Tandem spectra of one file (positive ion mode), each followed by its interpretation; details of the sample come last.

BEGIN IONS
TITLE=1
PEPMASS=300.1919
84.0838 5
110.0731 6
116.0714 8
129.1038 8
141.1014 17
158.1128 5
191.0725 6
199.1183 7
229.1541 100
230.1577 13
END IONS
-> C14H26N3O4+; most likely C14H25N3O4 as [M+H]+. No structure assigned. Class: Carboxylic acids and derivatives. Retention time: 115 s.
Possible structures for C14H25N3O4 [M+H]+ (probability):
0.29 Ala-Pro-Ile, CCC(C)C(NC(=O)C1CCCN1C(=O)C(C)N)C(=O)O
0.11 Ala-Pro-Leu, CC(C)CC(NC(=O)C1CCCN1C(=O)C(C)N)C(=O)O
0.60 not listed
Peaks:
116.0714 = C5H10NO2+ (C9H16N2O2 lost)
129.1038 = C6H13N2O+ (C8H13NO3 lost)
141.1014 = C7H13N2O+ (C7H13NO3 lost)
229.1541 = C11H21N2O3+ (C3H5NO lost)

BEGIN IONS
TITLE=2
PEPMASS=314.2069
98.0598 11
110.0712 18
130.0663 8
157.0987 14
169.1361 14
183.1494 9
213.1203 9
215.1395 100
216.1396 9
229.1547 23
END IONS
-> Ion formula probably C15H28N3O4+. This scan alone may not settle the call. Retention time: 118 s.
Peaks:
98.0598 = C5H8NO+
110.0712 = C5H8N3+
130.0663 = C9H8N+ (C6H20N2O4 lost)
157.0987 = C7H13N2O2+ (C8H15NO2 lost)
183.1494 = C10H19N2O+ (C5H9NO3 lost)
215.1395 = C10H19N2O3+ (C5H9NO lost)
216.1396 = C14H18NO+ (CH10N2O3 lost)
229.1547 = C11H21N2O3+ (C4H7NO lost)

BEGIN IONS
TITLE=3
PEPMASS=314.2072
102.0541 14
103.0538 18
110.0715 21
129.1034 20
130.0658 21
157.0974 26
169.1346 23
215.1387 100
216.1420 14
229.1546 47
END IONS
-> C15H28N3O4+; most likely C15H27N3O4 as [M+H]+. No structure assigned. This scan alone may not settle the call. Retention time: 120 s.
Peaks:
102.0541 = C4H8NO2+
103.0538 = C8H7+
110.0715 = C5H8N3+
129.1034 = C6H13N2O+ (C9H15NO3 lost)
130.0658 = C9H8N+ (C6H20N2O4 lost)
157.0974 = C7H13N2O2+ (C8H15NO2 lost)
169.1346 = C9H17N2O+ (C6H11NO3 lost)
215.1387 = C10H19N2O3+ (C5H9NO lost)
229.1546 = C11H21N2O3+ (C4H7NO lost)

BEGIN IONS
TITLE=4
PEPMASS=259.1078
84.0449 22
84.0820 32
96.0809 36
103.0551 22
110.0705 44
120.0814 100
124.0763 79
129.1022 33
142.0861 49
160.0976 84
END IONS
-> Ion formula probably C14H15N2O3+. Another ion of the same compound would help confirm this. Retention time: 121 s.
Peaks:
84.0449 = C4H6NO+ (C10H9NO2 lost)
84.0820 = C5H10N+ (C9H5NO3 lost)
96.0809 = C6H10N+ (C8H5NO3 lost)
103.0551 = C8H7+ (C6H8N2O3 lost)
120.0814 = C8H10N+ (C6H5NO3 lost)
124.0763 = C7H10NO+ (C7H5NO2 lost)

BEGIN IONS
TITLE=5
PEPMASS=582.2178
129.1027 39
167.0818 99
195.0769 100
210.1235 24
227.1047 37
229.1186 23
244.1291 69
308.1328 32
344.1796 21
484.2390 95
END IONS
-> C21H37N5O12P+; most likely C21H36N5O12P as [M+H]+. No structure assigned. Retention time: 122 s.
Peaks:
129.1027 = C6H13N2O+
484.2390 = C21H34N5O8+ (H3PO4 lost)

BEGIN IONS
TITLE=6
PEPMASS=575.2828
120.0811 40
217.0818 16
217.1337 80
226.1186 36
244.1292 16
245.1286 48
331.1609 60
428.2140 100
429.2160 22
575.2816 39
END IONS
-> Likely NC(=O)CCC(NC(=O)C1CCCN1C(=O)C1CCCN1C(=O)C(N)Cc1ccccc1)C(=O)NC(CO)C(=O)O or a close isomer (C27H38N6O8, [M+H]+). Class: Polypeptides. Retention time: 136 s.
Possible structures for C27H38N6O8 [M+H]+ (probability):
0.76 NC(=O)CCC(NC(=O)C1CCCN1C(=O)C1CCCN1C(=O)C(N)Cc1ccccc1)C(=O)NC(CO)C(=O)O
0.24 not listed
Peaks:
120.0811 = C8H10N+
217.1337 = C13H17N2O+
226.1186 = C10H16N3O3+
244.1292 = C10H18N3O4+
245.1286 = C14H17N2O2+
575.2816 = precursor

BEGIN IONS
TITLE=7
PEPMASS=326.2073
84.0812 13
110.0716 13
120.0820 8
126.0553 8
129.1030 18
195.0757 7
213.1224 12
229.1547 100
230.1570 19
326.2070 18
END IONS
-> C16H28N3O4+; most likely C16H27N3O4 as [M+H]+. No structure assigned. This scan alone may not settle the call. Retention time: 145 s.
Possible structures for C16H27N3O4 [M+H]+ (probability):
0.30 Ile-Pro-Pro, CCC(C)C(N)C(=O)N1CCCC1C(=O)N1CCCC1C(=O)O
0.23 Leu-Pro-Pro, CC(C)CC(N)C(=O)N1CCCC1C(=O)N1CCCC1C(=O)O
0.47 not listed
Peaks:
84.0812 = C5H10N+
110.0716 = C5H8N3+
120.0820 = C8H10N+
126.0553 = C6H8NO2+
129.1030 = C6H13N2O+ (C10H15NO3 lost)
195.0757 = C9H11N2O3+ (C7H17NO lost)
213.1224 = C10H17N2O3+ (C6H11NO lost)
229.1547 = C11H21N2O3+ (C5H7NO lost)
326.2070 = precursor

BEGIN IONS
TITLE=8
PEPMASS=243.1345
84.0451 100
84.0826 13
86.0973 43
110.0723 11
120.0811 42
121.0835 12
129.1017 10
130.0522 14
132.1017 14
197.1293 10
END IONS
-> C11H19N2O4+; most likely C11H18N2O4 as [M+H]+. No structure assigned. Class: Carboxylic acids and derivatives. Retention time: 162 s.
Possible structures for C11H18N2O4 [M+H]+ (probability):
0.38 Pyroglutamylleucine, CC(C)CC(NC(=O)C1CCC(=O)N1)C(=O)O
0.04 CC=C(NC=O)C(=O)NC(CC(C)C)C(=O)O (in silico)
0.58 not listed
Peaks:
84.0451 = C4H6NO+ (C7H13NO3 lost)
84.0826 = C5H10N+ (C6H9NO4 lost)
86.0973 = C5H12N+ (C6H7NO4 lost)
120.0811 = C8H10N+ (C3H9NO4 lost)
129.1017 = C6H13N2O+ (C5H6O3 lost)
132.1017 = C6H14NO2+ (C5H5NO2 lost)
197.1293 = C10H17N2O2+ (CH2O2 lost)

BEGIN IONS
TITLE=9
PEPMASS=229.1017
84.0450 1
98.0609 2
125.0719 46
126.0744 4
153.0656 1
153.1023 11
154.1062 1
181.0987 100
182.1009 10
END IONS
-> Tentatively cyclo(methionylpropyl), CSCCC1NC(=O)C2CCCN2C1=O or a related isomer (C10H16N2O2S, [M+H]+). Retention time: 163 s.
Possible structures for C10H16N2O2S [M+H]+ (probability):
0.60 cyclo(methionylpropyl), CSCCC1NC(=O)C2CCCN2C1=O
0.40 not listed
Peaks:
125.0719 = C6H9N2O+ (C4H8OS lost)
153.1023 = C8H13N2O+ (C2H4OS lost)
181.0987 = C9H13N2O2+ (CH4S lost)

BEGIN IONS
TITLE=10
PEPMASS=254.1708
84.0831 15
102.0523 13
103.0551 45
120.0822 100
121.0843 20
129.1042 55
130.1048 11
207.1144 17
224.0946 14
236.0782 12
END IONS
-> No confident formula. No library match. Retention time: 196 s.

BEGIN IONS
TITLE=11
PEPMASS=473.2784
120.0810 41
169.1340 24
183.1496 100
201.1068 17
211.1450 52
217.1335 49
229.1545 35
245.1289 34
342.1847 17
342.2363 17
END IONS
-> C25H37N4O5+; most likely C25H36N4O5 as [M+H]+. No structure assigned. Class: Polypeptides. This scan alone may not settle the call. Retention time: 221 s.
Peaks:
120.0810 = C8H10N+
169.1340 = C9H17N2O+
183.1496 = C10H19N2O+
211.1450 = C11H19N2O2+
217.1335 = C13H17N2O+
229.1545 = C11H21N2O3+
245.1289 = C14H17N2O2+
342.2363 = C17H32N3O4+ (C8H5NO lost)

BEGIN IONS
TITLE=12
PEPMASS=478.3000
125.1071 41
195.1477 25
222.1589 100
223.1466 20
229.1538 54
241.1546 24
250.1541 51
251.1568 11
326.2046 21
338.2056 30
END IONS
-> C24H40N5O5+; most likely C24H39N5O5 as [M+H]+. No structure assigned. Class: Polypeptides. Retention time: 266 s.
Peaks:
125.1071 = C7H13N2+
229.1538 = C11H21N2O3+
241.1546 = C12H21N2O3+
326.2046 = C16H28N3O4+ (C8H12N2O lost)
338.2056 = C17H28N3O4+ (C7H12N2O lost)

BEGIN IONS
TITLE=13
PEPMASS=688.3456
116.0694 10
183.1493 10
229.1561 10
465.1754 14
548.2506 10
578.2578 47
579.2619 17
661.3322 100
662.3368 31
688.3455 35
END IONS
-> Ion formula probably C34H47N7NaO7+. Another ion of the same compound would help confirm this. Retention time: 274 s.
Peaks:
183.1493 = C10H19N2O+
661.3322 = C33H46N6NaO7+ (HCN lost)
688.3455 = precursor

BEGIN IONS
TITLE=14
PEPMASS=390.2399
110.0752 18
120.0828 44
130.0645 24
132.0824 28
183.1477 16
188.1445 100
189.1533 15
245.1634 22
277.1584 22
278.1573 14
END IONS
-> Ion formula probably C21H32N3O4+. This scan alone may not settle the call. Retention time: 275 s.
Peaks:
120.0828 = C8H10N+
130.0645 = C9H8N+
132.0824 = C9H10N+
183.1477 = C10H19N2O+
188.1445 = C13H18N+
245.1634 = C15H21N2O+ (C6H11NO3 lost)
277.1584 = C20H21O+ (CH11N3O3 lost)
278.1573 = C19H20NO+ (C2H12N2O3 lost)

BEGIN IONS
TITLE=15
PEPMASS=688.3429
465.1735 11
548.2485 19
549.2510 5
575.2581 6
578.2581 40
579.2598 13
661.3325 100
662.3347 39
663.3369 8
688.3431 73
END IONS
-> C34H47N7NaO7+; most likely C34H47N7O7 as [M+Na]+. No structure assigned. Another ion of the same compound would help confirm this. Retention time: 281 s.
Peaks:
661.3325 = C33H46N6NaO7+ (HCN lost)
688.3431 = precursor

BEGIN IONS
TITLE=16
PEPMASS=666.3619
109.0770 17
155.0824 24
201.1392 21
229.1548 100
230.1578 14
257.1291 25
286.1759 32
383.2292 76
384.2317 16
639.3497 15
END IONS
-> C34H48N7O7+; most likely C34H47N7O7 as [M+H]+. No structure assigned. Retention time: 282 s.
Peaks:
109.0770 = C6H9N2+
155.0824 = C7H11N2O2+
201.1392 = C13H17N2+
229.1548 = C11H21N2O3+
257.1291 = C15H17N2O2+
639.3497 = C33H47N6O7+ (HCN lost)

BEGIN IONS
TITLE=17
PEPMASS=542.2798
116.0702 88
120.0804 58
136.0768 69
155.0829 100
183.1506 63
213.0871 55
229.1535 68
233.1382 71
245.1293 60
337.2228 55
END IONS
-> Small ions: 116.0702 C5H10NO2+. No confident formula. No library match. Retention time: 284 s.

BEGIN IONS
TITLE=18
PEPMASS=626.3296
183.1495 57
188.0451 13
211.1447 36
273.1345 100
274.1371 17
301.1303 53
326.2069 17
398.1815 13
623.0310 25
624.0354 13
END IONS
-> C31H44N7O7+; most likely C31H43N7O7 as [M+H]+. No structure assigned. Retention time: 285 s.
Peaks:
183.1495 = C10H19N2O+
188.0451 = C9H6N3O2+
211.1447 = C11H19N2O2+

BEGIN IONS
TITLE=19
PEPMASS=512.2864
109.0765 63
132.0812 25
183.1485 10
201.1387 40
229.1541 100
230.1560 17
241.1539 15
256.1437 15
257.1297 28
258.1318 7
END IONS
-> C27H38N5O5+; most likely C27H37N5O5 as [M+H]+. No structure assigned. Retention time: 296 s.
Peaks:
109.0765 = C6H9N2+
132.0812 = C9H10N+
183.1485 = C10H19N2O+
201.1387 = C13H17N2+
229.1541 = C11H21N2O3+
241.1539 = C12H21N2O3+
256.1437 = C15H18N3O+

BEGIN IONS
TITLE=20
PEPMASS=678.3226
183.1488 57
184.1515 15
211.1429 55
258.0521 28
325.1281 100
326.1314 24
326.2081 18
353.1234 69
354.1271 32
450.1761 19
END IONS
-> No confident formula. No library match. Retention time: 299 s.

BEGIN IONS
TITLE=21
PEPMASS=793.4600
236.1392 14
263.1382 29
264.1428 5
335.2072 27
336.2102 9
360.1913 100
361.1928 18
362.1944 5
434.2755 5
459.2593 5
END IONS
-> Ion formula probably C41H61N8O8+. Retention time: 302 s.
Peaks:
236.1392 = C12H18N3O2+

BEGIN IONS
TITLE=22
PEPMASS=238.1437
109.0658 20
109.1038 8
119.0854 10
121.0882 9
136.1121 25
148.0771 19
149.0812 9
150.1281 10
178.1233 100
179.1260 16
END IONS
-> C13H20NO3+; most likely C13H19NO3 as [M+H]+. No structure assigned. Retention time: 304 s.
Peaks:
109.0658 = C7H9O+ (C6H11NO2 lost)
119.0854 = C9H11+ (C4H9NO3 lost)
136.1121 = C9H14N+ (C4H6O3 lost)
148.0771 = C9H10NO+ (C4H10O2 lost)
150.1281 = C10H16N+ (C3H4O3 lost)
178.1233 = C11H16NO+ (C2H4O2 lost)

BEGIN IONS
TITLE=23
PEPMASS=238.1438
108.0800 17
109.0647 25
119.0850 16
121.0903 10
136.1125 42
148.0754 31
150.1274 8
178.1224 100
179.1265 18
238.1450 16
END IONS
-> C13H20NO3+; most likely C13H19NO3 as [M+H]+. No structure assigned. This scan alone may not settle the call. Retention time: 309 s.
Peaks:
108.0800 = C7H10N+ (C6H10O3 lost)
109.0647 = C7H9O+ (C6H11NO2 lost)
119.0850 = C9H11+ (C4H9NO3 lost)
136.1125 = C9H14N+ (C4H6O3 lost)
148.0754 = C9H10NO+ (C4H10O2 lost)
150.1274 = C10H16N+ (C3H4O3 lost)
178.1224 = C11H16NO+ (C2H4O2 lost)
238.1450 = precursor

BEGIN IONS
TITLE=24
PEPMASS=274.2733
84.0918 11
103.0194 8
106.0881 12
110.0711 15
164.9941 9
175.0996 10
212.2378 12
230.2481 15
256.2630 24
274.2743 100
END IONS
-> Ion formula probably C16H36NO2+. Retention time: 316 s.

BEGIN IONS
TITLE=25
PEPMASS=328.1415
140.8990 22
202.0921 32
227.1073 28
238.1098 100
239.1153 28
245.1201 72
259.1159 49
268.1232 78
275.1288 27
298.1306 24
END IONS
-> Precursor loses CH2O to 298.1306, C2H4O2 to 268.1232. No confident formula. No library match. Retention time: 318 s.

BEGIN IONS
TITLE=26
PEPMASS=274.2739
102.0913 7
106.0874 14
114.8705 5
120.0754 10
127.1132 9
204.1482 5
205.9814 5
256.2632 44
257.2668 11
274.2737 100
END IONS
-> Ion formula probably C16H36NO2+. Retention time: 319 s.
Possible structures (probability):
0.29 Palmitic acid, CCCCCCCCCCCCCCCC(=O)O as [M+NH4]+
0.09 Lauryldiethanolamine, CCCCCCCCCCCCN(CCO)CCO as [M+H]+
0.62 not listed
Peaks:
102.0913 = C5H12NO+ (C11H24O lost)
106.0874 = C4H12NO2+ (C12H24 lost)
127.1132 = C8H15O+ (C8H21NO lost)
256.2632 = C16H34NO+ (H2O lost)
274.2737 = precursor

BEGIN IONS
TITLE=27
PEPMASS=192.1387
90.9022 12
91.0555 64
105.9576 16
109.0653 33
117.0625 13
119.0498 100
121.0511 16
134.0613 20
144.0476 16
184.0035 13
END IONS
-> C12H18NO+; most likely C12H17NO as [M+H]+. No structure assigned. Class: Benzene and substituted derivatives. Retention time: 320 s.
Possible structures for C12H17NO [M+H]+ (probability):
0.34 DEET, CCN(CC)C(=O)c1cccc(C)c1
0.04 N,N-diethyl-2-methylbenzamide, CCN(CC)C(=O)c1ccccc1C
0.62 not listed
Peaks:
91.0555 = C7H7+ (C5H11NO lost)
109.0653 = C7H9O+ (C5H9N lost)
119.0498 = C8H7O+ (C4H11N lost)
134.0613 = C8H8NO+ (C4H10 lost)

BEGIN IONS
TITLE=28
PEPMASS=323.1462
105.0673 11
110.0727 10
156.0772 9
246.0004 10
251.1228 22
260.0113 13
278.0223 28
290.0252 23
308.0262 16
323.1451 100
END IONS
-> No confident formula. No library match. Retention time: 338 s.

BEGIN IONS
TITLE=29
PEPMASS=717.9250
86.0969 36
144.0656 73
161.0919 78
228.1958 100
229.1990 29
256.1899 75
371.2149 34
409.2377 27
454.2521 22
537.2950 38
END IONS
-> Small ions: 86.0969 C5H12N+. No confident formula. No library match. Retention time: 370 s.

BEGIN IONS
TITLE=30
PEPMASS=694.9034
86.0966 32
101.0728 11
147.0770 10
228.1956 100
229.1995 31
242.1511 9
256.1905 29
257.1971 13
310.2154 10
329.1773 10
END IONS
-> Small ions: 101.0728 C4H9N2O+, 86.0966 C5H12N+. No confident formula. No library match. Retention time: 412 s.

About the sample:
Source given for the study: environmental samples
Instrument: maXis
Study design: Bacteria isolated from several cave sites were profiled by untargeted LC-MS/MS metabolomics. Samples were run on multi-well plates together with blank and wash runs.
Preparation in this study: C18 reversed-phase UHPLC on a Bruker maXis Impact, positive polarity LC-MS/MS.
Material: bacterial isolate
Setting: cave
Title: Cave Bacteria Metabolic Profiling
